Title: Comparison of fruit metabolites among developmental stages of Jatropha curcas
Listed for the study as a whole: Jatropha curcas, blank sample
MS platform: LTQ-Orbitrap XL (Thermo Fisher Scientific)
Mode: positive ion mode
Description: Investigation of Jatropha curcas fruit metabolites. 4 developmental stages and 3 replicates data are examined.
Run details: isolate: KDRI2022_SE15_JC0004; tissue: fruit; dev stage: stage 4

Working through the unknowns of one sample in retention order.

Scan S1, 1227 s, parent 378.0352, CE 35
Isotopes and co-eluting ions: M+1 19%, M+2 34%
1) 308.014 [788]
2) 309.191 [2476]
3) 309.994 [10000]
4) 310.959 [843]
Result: Likely inorganic or metal-containing ion. A better scan would help confirm this.

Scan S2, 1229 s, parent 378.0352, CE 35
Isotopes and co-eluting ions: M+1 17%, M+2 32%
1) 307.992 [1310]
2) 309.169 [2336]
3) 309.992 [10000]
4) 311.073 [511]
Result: Likely inorganic or metal-containing ion. A better scan would help confirm this.

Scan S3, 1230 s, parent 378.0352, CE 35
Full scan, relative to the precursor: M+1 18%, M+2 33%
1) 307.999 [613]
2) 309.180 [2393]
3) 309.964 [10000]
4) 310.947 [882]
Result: Likely inorganic or metal-containing ion. A better scan would help confirm this.

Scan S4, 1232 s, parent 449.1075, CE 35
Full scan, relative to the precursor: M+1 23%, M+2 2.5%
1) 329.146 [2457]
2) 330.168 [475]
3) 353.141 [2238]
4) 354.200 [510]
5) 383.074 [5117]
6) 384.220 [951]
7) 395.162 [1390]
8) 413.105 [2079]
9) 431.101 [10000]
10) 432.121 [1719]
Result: Best ion formula, uncertain: C21H21O11+.
Peaks: m/z 431.101 C21H19O10+ loss of H2O; m/z 383.074 C20H15O8+ loss of CH6O3

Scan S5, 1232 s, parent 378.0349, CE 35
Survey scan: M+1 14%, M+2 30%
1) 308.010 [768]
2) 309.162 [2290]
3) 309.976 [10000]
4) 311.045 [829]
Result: Likely inorganic or metal-containing ion. A better scan would help confirm this.

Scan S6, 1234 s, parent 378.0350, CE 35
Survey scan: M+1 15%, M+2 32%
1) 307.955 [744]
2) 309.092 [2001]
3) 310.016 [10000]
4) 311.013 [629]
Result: Likely inorganic or metal-containing ion. A better scan would help confirm this.

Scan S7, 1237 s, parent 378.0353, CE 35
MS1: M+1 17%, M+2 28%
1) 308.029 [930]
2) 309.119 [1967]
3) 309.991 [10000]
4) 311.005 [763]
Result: Likely inorganic or metal-containing ion. A better scan would help confirm this.

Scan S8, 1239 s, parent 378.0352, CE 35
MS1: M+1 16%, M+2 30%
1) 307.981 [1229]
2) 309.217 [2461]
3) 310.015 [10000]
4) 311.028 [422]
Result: Likely inorganic or metal-containing ion. A better scan would help confirm this.

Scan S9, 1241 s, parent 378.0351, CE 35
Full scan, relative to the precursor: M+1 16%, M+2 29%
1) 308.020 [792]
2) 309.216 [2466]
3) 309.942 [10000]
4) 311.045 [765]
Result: Likely inorganic or metal-containing ion. A better scan would help confirm this.

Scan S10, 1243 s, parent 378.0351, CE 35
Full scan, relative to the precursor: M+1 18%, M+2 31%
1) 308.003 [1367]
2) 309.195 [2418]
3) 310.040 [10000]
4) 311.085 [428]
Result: Likely inorganic or metal-containing ion. A better scan would help confirm this.

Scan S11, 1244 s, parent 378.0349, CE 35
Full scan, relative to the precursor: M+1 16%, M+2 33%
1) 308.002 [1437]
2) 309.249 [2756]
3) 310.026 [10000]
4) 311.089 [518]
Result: Likely inorganic or metal-containing ion. A better scan would help confirm this.

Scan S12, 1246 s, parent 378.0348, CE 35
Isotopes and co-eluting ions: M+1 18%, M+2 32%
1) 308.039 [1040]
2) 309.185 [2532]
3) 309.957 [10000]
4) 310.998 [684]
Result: Likely inorganic or metal-containing ion. A better scan would help confirm this.

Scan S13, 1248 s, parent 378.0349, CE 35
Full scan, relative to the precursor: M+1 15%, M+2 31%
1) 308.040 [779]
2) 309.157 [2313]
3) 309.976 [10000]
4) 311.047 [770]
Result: Likely inorganic or metal-containing ion. A better scan would help confirm this.

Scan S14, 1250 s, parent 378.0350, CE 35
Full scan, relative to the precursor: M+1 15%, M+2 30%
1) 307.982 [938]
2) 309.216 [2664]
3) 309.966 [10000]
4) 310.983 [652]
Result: Likely inorganic or metal-containing ion. A better scan would help confirm this.

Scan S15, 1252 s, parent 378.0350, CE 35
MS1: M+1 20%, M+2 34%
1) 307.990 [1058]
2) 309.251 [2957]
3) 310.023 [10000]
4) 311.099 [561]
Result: Likely inorganic or metal-containing ion. A better scan would help confirm this.

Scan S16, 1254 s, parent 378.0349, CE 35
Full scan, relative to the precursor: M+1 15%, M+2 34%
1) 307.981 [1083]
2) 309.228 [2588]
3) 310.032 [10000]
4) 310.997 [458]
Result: Likely inorganic or metal-containing ion. A better scan would help confirm this.

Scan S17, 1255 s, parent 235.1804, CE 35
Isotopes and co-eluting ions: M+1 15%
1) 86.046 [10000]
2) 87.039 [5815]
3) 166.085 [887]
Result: Best ion formula, uncertain: C14H23N2O+.

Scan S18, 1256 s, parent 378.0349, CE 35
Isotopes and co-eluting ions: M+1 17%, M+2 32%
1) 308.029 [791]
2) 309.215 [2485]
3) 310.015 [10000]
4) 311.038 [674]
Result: Likely inorganic or metal-containing ion. A better scan would help confirm this.

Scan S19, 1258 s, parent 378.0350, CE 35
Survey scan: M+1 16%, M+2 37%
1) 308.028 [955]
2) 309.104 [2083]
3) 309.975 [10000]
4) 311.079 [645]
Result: Likely inorganic or metal-containing ion. A better scan would help confirm this.

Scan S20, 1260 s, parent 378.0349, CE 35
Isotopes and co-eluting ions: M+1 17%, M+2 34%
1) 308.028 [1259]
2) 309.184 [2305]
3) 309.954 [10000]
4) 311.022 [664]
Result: Likely inorganic or metal-containing ion. A better scan would help confirm this.

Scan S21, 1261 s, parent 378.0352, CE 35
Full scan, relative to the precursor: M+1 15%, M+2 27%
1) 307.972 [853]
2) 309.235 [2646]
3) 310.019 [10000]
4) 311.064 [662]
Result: Likely inorganic or metal-containing ion. A better scan would help confirm this.

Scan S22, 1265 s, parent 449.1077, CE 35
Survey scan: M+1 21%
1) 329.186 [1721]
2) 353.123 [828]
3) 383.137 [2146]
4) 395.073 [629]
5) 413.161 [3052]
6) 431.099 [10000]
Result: Best ion formula, uncertain: C21H21O11+.
Peaks: m/z 431.099 C21H19O10+ loss of H2O; m/z 395.073 C21H15O8+ loss of 3 H2O
Structure candidates for C21H20O11 [M+H]+, most likely first: O=c1cc(-c2ccc(O)c(O)c2)oc2cc(O)c(CC3OC(O)C(O)C(O)C3O)c(O)c12: 0.11; not listed: 0.89

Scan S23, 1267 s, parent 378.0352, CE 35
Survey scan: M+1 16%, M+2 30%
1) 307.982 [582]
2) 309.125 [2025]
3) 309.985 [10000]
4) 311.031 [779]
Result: Likely inorganic or metal-containing ion.

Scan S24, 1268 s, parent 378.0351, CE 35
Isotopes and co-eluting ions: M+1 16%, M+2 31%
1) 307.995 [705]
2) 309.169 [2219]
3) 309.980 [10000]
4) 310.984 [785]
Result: Likely inorganic or metal-containing ion.

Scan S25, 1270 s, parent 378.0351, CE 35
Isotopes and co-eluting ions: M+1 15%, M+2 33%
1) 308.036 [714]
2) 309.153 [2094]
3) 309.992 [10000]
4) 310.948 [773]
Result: Likely inorganic or metal-containing ion. A better scan would help confirm this.
